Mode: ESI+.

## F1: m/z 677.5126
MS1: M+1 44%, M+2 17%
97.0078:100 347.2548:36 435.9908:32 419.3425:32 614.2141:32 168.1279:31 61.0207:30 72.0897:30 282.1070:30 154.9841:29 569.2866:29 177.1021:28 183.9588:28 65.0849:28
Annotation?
Ion formula C39H74KO6+; adduct and structure open. This ion alone may not settle the call. Much of the strong signal is not assigned to this ion. Elutes at 923 s. CE 27.5.

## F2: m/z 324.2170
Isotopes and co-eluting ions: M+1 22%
149.0235:100[C8H5O3+ (loss of C10H25NO)] 89.0603:82 97.0079:77 145.1226:46[C8H17O2+ (loss of C10H13NO2)] 57.0707:43[C4H9+] 59.0500:39[C3H7O+] 101.0967:36[C6H13O+] 101.0603:34[C5H9O2+] 115.0758:28[C6H11O2+] 209.0814:22[C11H13O4+ (loss of C7H17N)] 149.1173:19[C7H17O3+ (loss of C11H13NO)] 87.0447:14[C4H7O2+] 130.8865:14 205.0034:13 120.0036:13 55.0551:13[C4H7+] 136.8761:12 318.7694:12 163.0594:12 314.9347:12 77.9799:11
What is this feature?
Tentatively Dipentyl phthalate, CCCCCOC(=O)c1ccccc1C(=O)OCCCCC or a related isomer (C18H26O4, [M+NH4]+). Elutes at 923 s. CE 27.5.

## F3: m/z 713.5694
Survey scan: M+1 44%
713.5695:100[C43H78NaO6+ (precursor)] 74.0972:26 435.3479:22[C27H47O4+] 457.3293:17[C27H46NaO4+] 97.0064:15 81.0705:10[C6H9+] 437.3644:9[C27H49O4+] 575.5061:8[C37H67O4+ (loss of C6H11NaO2)] 597.4819:7 95.0863:7[C7H11+] 571.4697:7 549.4879:6 57.0708:6[C4H9+] 67.0550:6[C5H7+] 71.0864:5[C5H11+] 83.0861:5[C6H11+] 97.1018:5[C7H13+] 459.3458:5[C27H48NaO4+] 315.8654:4 178.2024:4 292.2633:4 340.2537:4
What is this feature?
Ion formula probably C43H78NaO6+. Likely class: Glycerolipids. This ion alone may not settle the call. Elutes at 926 s. CE 27.5.

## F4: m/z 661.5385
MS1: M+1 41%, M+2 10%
661.5388:100[C39H74NaO6+ (precursor)] 383.3161:46[C23H43O4+] 551.5044:26 405.2982:25[C23H42NaO4+] 573.4866:13[C35H66NaO4+ (loss of C4H8O2)] 71.0863:9[C5H11+] 57.0708:8[C4H9+] 71.0499:8[C4H7O+] 95.0861:7[C7H11+] 85.1018:6[C6H13+] 239.2371:6[C16H31O+] 109.1016:6[C8H13+] 83.0862:5[C6H11+] 81.0706:4[C6H9+] 123.1169:3[C9H15+] 523.4731:3 89.0604:3 411.3476:2[C25H47O4+] 97.1019:2[C7H13+] 69.0707:2[C5H9+] 67.0550:2[C5H7+] 97.0070:2
What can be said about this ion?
Ion C39H74NaO6+, likely [M+Na]+ of C39H74O6; structure open. Likely class: Glycerolipids. Elutes at 922 s. CE 27.5.

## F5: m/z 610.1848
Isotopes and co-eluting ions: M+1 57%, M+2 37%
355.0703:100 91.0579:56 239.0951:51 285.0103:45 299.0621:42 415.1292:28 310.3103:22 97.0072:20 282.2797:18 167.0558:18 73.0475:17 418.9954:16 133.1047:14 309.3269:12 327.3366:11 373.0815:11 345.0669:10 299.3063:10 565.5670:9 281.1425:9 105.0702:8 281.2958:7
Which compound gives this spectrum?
Likely siloxane background ion. Elutes at 926 s. CE 27.5.

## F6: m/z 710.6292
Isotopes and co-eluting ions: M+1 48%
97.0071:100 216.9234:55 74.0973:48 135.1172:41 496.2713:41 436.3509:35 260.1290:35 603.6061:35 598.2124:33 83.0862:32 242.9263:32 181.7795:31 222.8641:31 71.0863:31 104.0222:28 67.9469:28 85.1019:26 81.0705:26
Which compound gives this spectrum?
Ion formula probably C43H84NO6+. A better scan would help confirm this. Much of the strong signal is not assigned to this ion. Elutes at 924 s. CE 27.5.

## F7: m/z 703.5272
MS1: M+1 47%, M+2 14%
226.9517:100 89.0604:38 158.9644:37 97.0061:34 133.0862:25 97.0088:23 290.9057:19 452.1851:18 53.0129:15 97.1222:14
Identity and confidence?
Ion formula C41H76KO6+; adduct and structure open. This ion alone may not settle the call. Much of the strong signal is not assigned to this ion. Elutes at 927 s. CE 27.5.

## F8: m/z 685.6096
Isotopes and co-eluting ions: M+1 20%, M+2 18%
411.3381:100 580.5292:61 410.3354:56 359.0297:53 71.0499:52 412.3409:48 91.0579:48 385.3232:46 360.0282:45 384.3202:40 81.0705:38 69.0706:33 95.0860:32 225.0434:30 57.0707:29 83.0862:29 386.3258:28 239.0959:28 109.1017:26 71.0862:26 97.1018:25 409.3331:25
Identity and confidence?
Small ions: 109.1017 C8H13+, 97.1018 C7H13+, 95.0860 C7H11+, 83.0862 C6H11+, 81.0705 C6H9+, 71.0862 C5H11+, 71.0499 C4H7O+, 69.0706 C5H9+. Elutes at 923 s. CE 27.5.

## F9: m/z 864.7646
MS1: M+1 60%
549.4888:100[C35H65O4+] 575.5042:82[C37H67O4+] 573.4893:61 95.0861:43[C7H11+] 81.0706:33[C6H9+] 547.4730:31[C35H63O4+] 109.1016:26[C8H13+] 97.0066:25 121.1015:25[C9H13+] 83.0862:22[C6H11+] 67.0551:19[C5H7+] 135.1169:19[C10H15+] 123.1173:18[C9H15+] 237.2212:16[C16H29O+] 97.1017:16[C7H13+] 311.2581:15[C19H35O3+] 71.0862:14[C5H11+] 149.1328:13[C11H17+] 313.2733:12 111.1172:12[C8H15+] 550.4915:11 69.0706:10[C5H9+]
Identity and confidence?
Ion formula probably C53H102NO7+. Elutes at 925 s. CE 27.5.

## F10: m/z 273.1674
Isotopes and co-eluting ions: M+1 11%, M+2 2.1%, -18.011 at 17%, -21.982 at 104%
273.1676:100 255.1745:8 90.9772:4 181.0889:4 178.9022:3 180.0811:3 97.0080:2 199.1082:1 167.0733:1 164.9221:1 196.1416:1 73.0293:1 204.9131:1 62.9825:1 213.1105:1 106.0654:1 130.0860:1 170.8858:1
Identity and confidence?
Ion formula C12H26NaO5+; adduct and structure open. This ion alone may not settle the call. Elutes at 924 s. CE 27.5.

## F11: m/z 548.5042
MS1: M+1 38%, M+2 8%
149.0600:100[C9H9O2+] 107.0497:96[C7H7O+] 167.0706:26[C9H11O3+] 163.1122:11[C11H15O+] 227.1280:9 57.0708:8[C4H9+] 97.0078:6 71.0863:5[C5H11+] 85.1019:5[C6H13+] 216.9233:4 205.1226:4[C13H17O2+] 226.9520:4 218.9201:4 219.1748:3 90.9772:3 419.3523:3 80.9485:3 82.9456:2 121.0652:2 158.9642:2
Annotation?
[M+NH4]+ of C35H62O3; probably Irganox 1076, CCCCCCCCCCCCCCCCCCOC(=O)CCc1cc(C(C)(C)C)c(O)c(C(C)(C)C)c1 or a near isomer. Likely class: Fatty Acyls. Elutes at 927 s. CE 27.5.
Ranked candidates for C35H62O3 [M+NH4]+: Irganox 1076, CCCCCCCCCCCCCCCCCCOC(=O)CCc1cc(C(C)(C)C)c(O)c(C(C)(C)C)c1 (0.83); not listed (0.17)

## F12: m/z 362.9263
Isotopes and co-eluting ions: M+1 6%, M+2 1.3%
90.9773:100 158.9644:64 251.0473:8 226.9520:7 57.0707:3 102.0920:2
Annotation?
Reads as salt cluster ion (C5H5O10Na6+). Elutes at 922 s. CE 27.5.

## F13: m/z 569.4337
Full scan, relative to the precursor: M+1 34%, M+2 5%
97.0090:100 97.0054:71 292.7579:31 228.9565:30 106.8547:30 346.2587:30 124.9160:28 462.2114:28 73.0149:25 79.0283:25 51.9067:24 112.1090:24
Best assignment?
Ion formula C35H62KO3+; adduct and structure open. This ion alone may not settle the call. Much of the strong signal is not assigned to this ion. Elutes at 920 s. CE 27.5.

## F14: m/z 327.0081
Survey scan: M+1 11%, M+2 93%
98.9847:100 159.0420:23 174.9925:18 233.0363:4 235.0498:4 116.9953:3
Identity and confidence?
Ion formula probably C9H19Cl3O4P+. Elutes at 927 s. CE 27.5.

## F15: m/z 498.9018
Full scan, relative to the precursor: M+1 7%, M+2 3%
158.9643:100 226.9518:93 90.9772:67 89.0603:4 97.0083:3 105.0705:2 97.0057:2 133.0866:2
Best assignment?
Reads as salt cluster ion (C7H3O10F6Na6+). Elutes at 924 s. CE 27.5.

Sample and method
Sample origin: Homo sapiens
Instrument: Thermo Q Exactive Orbitrap
Treatment: adipogenic differentiation cocktail
Strain: TERT-hWA
Method: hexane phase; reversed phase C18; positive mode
Material: Adipocyte spheroids
Extract: hexane phase
Time: day 19
Study: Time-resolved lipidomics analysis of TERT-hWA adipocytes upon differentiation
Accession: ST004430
